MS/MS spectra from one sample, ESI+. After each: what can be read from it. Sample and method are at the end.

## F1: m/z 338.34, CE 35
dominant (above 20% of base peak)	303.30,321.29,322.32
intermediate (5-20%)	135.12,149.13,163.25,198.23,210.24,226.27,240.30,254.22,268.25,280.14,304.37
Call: Best ion formula, uncertain: C22H44NO+. This spectrum alone may not be enough to confirm it. tR 2819 s.

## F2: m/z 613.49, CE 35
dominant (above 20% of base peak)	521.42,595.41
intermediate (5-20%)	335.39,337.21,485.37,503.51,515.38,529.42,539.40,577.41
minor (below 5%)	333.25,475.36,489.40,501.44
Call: Best ion formula, uncertain: C39H65O5+. This spectrum alone may not be enough to confirm it. tR 2807 s.

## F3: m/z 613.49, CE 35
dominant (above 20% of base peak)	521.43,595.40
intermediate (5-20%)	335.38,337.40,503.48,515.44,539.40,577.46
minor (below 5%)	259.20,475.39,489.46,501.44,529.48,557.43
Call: Best ion formula, uncertain: C39H65O5+. This spectrum alone may not be enough to confirm it. tR 2814 s.

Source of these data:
Listed for the study as a whole: Physcomitrium patens, blank sample
Mass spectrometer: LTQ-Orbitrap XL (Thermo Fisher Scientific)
This injection: organism: Physcomitrium patens; tissue: gametophore; strain: Gransden; treatment: 14C treatment
Study: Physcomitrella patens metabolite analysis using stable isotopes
